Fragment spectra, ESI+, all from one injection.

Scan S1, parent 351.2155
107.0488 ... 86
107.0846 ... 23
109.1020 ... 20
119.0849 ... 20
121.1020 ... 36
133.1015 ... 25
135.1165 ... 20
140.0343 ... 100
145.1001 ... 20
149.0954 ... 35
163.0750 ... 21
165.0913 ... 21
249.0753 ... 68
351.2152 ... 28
Ion formula probably C20H31O5+. Elutes at 4.7 min.
Assigned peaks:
107.0488 C7H7O+
107.0846 C8H11+
119.0849 C9H11+
145.1001 C11H13+
163.0750 C10H11O2+ loss of C10H20O3
165.0913 C10H13O2+ loss of C10H18O3
351.2152 C20H31O5+ (precursor)

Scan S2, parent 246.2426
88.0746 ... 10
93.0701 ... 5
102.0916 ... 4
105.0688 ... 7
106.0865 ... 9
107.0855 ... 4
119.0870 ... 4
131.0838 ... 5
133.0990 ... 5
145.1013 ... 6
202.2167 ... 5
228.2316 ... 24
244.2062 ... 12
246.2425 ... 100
Ion formula probably C14H32NO2+. Elutes at 5.1 min.

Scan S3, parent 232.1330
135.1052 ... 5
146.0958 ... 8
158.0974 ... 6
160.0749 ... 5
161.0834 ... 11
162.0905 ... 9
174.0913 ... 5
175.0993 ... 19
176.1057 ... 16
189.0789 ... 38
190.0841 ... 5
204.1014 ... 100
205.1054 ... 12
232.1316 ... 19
C14H18NO2+; most likely C14H17NO2 as [M+H]+. No structure assigned. Elutes at 5.2 min.
Structure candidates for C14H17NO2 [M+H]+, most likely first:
6-ethoxy-2,2,4-trimethylquinolin-8-one, CCOC1=CC(=O)C2=NC(C)(C)C=C(C)C2=C1 (0.17)
something else (0.83)
Assigned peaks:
146.0958 C10H12N+ loss of C4H6O2
160.0749 C10H10NO+ loss of C4H8O
161.0834 C10H11NO+•
162.0905 C10H12NO+ loss of C4H6O
174.0913 C11H12NO+ loss of C3H6O
175.0993 C11H13NO+•
176.1057 C11H14NO+ loss of C3H4O
189.0789 C11H11NO2+•
204.1014 C12H14NO2+ loss of C2H4
232.1316 C14H18NO2+ (precursor)

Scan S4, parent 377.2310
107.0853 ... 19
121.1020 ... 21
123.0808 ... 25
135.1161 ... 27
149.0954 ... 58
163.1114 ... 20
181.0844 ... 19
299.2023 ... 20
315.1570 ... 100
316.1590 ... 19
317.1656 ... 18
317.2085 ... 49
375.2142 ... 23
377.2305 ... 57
C20H34NaO5+; most likely C20H34O5 as [M+Na]+. No structure assigned. A better scan would help confirm this. Elutes at 5.6 min.
Structure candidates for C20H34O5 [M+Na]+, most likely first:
dinoprost, CCCCCC(O)C=CC1C(O)CC(O)C1CC=CCCCC(=O)O (0.14)
CC1C2CCC3C(O)C2(CC(O)C2(O)C1CC(O)C2(C)C)CC3(C)O (0.09)
C=C1CC2OC(C3C(C(C)C)CC(O)C(C)(O)C23)C(C)(O)CCC1O (0.04)
something else (0.73)
Assigned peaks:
107.0853 C8H11+
163.1114 C11H15O+
317.2085 C18H30NaO3+ loss of C2H4O2
377.2305 C20H34NaO5+ (precursor)

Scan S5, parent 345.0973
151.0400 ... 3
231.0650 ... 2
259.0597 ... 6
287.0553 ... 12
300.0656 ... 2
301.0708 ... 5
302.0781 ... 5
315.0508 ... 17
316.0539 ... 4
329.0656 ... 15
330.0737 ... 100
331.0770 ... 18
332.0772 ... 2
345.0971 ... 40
[M+H]+ of C18H16O7; probably Pachypodol, COc1cc(O)c2c(=O)c(OC)c(-c3ccc(O)c(OC)c3)oc2c1 or a near isomer. Elutes at 6.1 min.
Structure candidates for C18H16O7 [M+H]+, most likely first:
Pachypodol, COc1cc(O)c2c(=O)c(OC)c(-c3ccc(O)c(OC)c3)oc2c1 (0.50)
Ayanin, COc1cc(O)c2c(=O)c(OC)c(-c3ccc(OC)c(O)c3)oc2c1 (0.11)
something else (0.39)
Assigned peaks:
259.0597 C14H11O5+ loss of C4H6O2
287.0553 C15H11O6+ loss of C3H6O
301.0708 C16H13O6+ loss of C2H4O
315.0508 C16H11O7+ loss of C2H6
329.0656 C17H13O7+ loss of CH4
330.0737 C17H14O7+•
345.0971 C18H17O7+ (precursor)

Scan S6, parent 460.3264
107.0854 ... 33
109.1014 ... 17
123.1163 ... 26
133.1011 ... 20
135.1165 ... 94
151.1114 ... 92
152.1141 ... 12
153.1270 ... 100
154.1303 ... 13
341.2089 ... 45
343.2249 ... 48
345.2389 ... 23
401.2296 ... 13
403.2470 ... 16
C24H46NO7+; most likely C24H42O7 as [M+NH4]+. No structure assigned. Elutes at 6.2 min.
Assigned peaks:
107.0854 C8H11+
109.1014 C8H13+
343.2249 C22H31O3+ loss of C2H15NO4

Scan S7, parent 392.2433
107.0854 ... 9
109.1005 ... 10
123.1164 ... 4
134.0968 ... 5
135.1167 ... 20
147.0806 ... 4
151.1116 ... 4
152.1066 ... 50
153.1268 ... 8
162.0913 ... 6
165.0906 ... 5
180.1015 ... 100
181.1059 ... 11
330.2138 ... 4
Ion formula probably C22H34NO5+. A better scan would help confirm this. Elutes at 6.5 min.
Assigned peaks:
107.0854 C8H11+
109.1005 C8H13+
147.0806 C10H11O+
152.1066 C9H14NO+
162.0913 C10H12NO+
165.0906 C10H13O2+
180.1015 C10H14NO2+

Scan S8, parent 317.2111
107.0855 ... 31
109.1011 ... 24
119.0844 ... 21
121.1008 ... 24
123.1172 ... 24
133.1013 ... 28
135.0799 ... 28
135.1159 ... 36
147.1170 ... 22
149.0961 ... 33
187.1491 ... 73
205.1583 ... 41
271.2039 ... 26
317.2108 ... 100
Ion formula C20H29O3+; adduct and structure open. Elutes at 6.7 min.
Assigned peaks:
107.0855 C8H11+
109.1011 C8H13+
135.0799 C9H11O+ loss of C11H18O2
147.1170 C11H15+ loss of C9H14O3
205.1583 C14H21O+ loss of C6H8O2
271.2039 C19H27O+ loss of CH2O2
317.2108 C20H29O3+ (precursor)

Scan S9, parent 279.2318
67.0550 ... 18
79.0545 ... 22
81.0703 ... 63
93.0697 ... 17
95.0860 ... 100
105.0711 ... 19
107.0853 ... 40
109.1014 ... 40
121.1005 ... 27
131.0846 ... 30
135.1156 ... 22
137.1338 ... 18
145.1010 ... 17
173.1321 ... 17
Probably FA 18:3, C18H30O2, as [M+H]+. Elutes at 7.1 min.
Assigned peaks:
67.0550 C5H7+
79.0545 C6H7+
81.0703 C6H9+ loss of C12H22O2
93.0697 C7H9+ loss of C11H22O2
95.0860 C7H11+ loss of C11H20O2
107.0853 C8H11+ loss of C10H20O2
109.1014 C8H13+ loss of C10H18O2
131.0846 C10H11+ loss of C8H20O2
145.1010 C11H13+ loss of C7H18O2

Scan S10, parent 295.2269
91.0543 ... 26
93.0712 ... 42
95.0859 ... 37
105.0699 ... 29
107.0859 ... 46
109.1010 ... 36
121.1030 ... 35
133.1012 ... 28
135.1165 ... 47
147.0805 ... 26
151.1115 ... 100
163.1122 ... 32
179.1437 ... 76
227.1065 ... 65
C18H31O3+; most likely C18H30O3 as [M+H]+. No structure assigned. Elutes at 7.2 min.
Assigned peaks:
91.0543 C7H7+
95.0859 C7H11+
105.0699 C8H9+ loss of C10H22O3
107.0859 C8H11+ loss of C10H20O3
109.1010 C8H13+ loss of C10H18O3
147.0805 C10H11O+ loss of C8H20O2
163.1122 C11H15O+ loss of C7H16O2
179.1437 C12H19O+ loss of C6H12O2

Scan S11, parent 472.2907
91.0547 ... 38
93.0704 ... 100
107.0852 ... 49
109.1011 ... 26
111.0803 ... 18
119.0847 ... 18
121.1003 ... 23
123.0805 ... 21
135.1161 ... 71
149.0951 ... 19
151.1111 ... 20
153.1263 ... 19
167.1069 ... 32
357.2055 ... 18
C24H42NO8+; most likely C24H38O8 as [M+NH4]+. No structure assigned. Elutes at 7.3 min.
Assigned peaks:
91.0547 C7H7+
93.0704 C7H9+
107.0852 C8H11+
109.1011 C8H13+
111.0803 C7H11O+
119.0847 C9H11+
167.1069 C10H15O2+
357.2055 C22H29O4+ loss of C2H13NO4

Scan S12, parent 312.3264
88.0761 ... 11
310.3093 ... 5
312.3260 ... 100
C20H42NO+; most likely C20H41NO as [M+H]+. No structure assigned. Elutes at 9.4 min.
Structure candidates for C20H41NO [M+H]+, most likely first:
4-hexadecylmorpholine, CCCCCCCCCCCCCCCCN1CCOCC1 (0.34)
something else (0.66)
Assigned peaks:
88.0761 C4H10NO+
312.3260 C20H42NO+ (precursor)

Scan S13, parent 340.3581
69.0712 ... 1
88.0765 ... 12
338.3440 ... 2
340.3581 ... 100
Ion formula probably C22H46NO+. Elutes at 10.0 min.
Structure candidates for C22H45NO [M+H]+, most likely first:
Docosanamide, CCCCCCCCCCCCCCCCCCCCCC(N)=O (0.25)
4-(16-methylheptadecyl)morpholine, CC(C)CCCCCCCCCCCCCCCN1CCOCC1 (0.06)
something else (0.69)
Assigned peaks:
88.0765 C4H10NO+
340.3581 C22H46NO+ (precursor)

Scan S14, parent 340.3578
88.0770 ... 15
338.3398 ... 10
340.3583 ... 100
Ion formula C22H46NO+; adduct and structure open. A better scan would help confirm this. Elutes at 10.0 min.

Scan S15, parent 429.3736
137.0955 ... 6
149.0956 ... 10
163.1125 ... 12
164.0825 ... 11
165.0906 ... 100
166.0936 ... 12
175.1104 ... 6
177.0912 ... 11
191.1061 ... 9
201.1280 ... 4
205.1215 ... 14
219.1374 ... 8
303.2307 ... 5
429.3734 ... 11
C29H49O2+; most likely C29H48O2 as [M+H]+. No structure assigned. Class: Prenol lipids. Elutes at 10.2 min.
Structure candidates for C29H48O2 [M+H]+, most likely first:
C=C(C)CCCC(C)CCCC(C)CCCC1(C)CCc2c(C)c(O)c(C)c(C)c2O1 (0.30)
C=C(C)C(CCC(C)CCCC(C)C)CCC1(C)CCc2c(C)c(O)c(C)c(C)c2O1 (0.03)
something else (0.67)
Assigned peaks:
137.0955 C9H13O+
164.0825 C10H12O2+•
165.0906 C10H13O2+
177.0912 C11H13O2+
191.1061 C12H15O2+
205.1215 C13H17O2+
219.1374 C14H19O2+
303.2307 C20H31O2+ loss of C9H18
429.3734 C29H49O2+ (precursor)

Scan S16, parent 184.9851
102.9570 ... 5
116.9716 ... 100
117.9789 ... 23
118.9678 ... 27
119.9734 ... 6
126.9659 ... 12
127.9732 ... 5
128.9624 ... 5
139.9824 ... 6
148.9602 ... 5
Reads as inorganic or metal-containing ion. Elutes at 11.5 min.

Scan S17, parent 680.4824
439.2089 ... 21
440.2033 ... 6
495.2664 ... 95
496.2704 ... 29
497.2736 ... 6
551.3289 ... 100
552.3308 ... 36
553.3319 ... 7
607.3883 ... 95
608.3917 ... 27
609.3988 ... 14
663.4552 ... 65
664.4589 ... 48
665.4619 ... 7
[M+NH4]+ of C42H63O4P, probably Tris(2,4-di-tert-butylphenyl)phosphate, CC(C)(C)c1ccc(OP(=O)(Oc2ccc(C(C)(C)C)cc2C(C)(C)C)Oc2ccc(C(C)(C)C)cc2C(C)(C)C)c(C(C)(C)C)c1. Class: Organic phosphoric acids and derivatives. Elutes at 11.8 min.
Structure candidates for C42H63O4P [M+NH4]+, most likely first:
Tris(2,4-di-tert-butylphenyl)phosphate, CC(C)(C)c1ccc(OP(=O)(Oc2ccc(C(C)(C)C)cc2C(C)(C)C)Oc2ccc(C(C)(C)C)cc2C(C)(C)C)c(C(C)(C)C)c1 (0.80)
something else (0.20)
Assigned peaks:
495.2664 C30H40O4P+ loss of C12H27N
551.3289 C34H48O4P+ loss of C8H19N
607.3883 C38H56O4P+ loss of C4H11N
663.4552 C42H64O4P+ loss of NH3
664.4589 C42H65O4P+•

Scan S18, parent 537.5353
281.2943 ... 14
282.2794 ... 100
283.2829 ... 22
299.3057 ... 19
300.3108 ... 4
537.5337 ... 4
[M+H]+ of C34H68N2O2; a weak lead is N-[2-(hexadecanoylamino)ethyl]hexadecanamide, CCCCCCCCCCCCCCCC(=O)NCCNC(=O)CCCCCCCCCCCCCCC or something close to it. Class: Fatty Acyls. Elutes at 12.0 min.
Structure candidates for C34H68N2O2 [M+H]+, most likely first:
N-[2-(hexadecanoylamino)ethyl]hexadecanamide, CCCCCCCCCCCCCCCC(=O)NCCNC(=O)CCCCCCCCCCCCCCC (0.68)
something else (0.32)
Assigned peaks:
281.2943 C18H37N2+
282.2794 C18H36NO+
299.3057 C18H39N2O+
537.5337 C34H69N2O2+ (precursor)

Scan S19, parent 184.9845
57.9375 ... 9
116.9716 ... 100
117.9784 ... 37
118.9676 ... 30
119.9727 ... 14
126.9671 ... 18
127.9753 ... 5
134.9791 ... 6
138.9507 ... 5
Reads as inorganic or metal-containing ion. Elutes at 12.2 min.

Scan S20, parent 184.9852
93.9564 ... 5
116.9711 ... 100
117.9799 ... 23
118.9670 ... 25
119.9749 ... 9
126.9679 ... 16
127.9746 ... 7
Reads as inorganic or metal-containing ion. Elutes at 12.7 min.

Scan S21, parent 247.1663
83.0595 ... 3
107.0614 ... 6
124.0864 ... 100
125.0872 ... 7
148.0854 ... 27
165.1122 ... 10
Ion formula probably C12H19N6+. Elutes at 13.2 min.
Assigned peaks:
124.0864 C6H10N3+ loss of C6H9N3
165.1122 C8H13N4+ loss of C4H6N2

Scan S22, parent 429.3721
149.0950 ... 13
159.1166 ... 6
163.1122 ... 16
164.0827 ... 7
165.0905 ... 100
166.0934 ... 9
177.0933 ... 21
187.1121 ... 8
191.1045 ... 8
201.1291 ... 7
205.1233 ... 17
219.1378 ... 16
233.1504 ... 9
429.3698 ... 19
C29H49O2+; most likely C29H48O2 as [M+H]+. No structure assigned. Class: Prenol lipids. Elutes at 13.2 min.
Structure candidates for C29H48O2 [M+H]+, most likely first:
C=C(C)CCCC(C)CCCC(C)CCCC1(C)CCc2c(C)c(O)c(C)c(C)c2O1 (0.30)
C=C(C)C(CCC(C)CCCC(C)C)CCC1(C)CCc2c(C)c(O)c(C)c(C)c2O1 (0.03)
something else (0.67)
Assigned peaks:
159.1166 C12H15+
163.1122 C11H15O+
165.0905 C10H13O2+
187.1121 C13H15O+
219.1378 C14H19O2+
429.3698 C29H49O2+ (precursor)

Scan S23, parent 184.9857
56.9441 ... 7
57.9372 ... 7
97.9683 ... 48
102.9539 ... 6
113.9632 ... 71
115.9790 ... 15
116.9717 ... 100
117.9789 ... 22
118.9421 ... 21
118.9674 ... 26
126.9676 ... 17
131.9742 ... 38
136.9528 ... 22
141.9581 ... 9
Reads as inorganic or metal-containing ion. Elutes at 13.3 min.

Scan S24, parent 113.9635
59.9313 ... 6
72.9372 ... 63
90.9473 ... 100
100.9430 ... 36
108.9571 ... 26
Reads as inorganic or metal-containing ion. Elutes at 13.3 min.

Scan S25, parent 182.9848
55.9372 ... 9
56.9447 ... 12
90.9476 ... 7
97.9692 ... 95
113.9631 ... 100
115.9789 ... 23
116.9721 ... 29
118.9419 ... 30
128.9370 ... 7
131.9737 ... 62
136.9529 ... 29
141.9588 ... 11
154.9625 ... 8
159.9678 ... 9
Reads as inorganic or metal-containing ion. Elutes at 13.4 min.

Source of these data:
Source given for the study: food metagenome
Acquired on: maXis
Run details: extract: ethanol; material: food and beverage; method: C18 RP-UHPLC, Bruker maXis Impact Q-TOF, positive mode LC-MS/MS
Project: Global Foodomics dataset 3500
Keywords: food
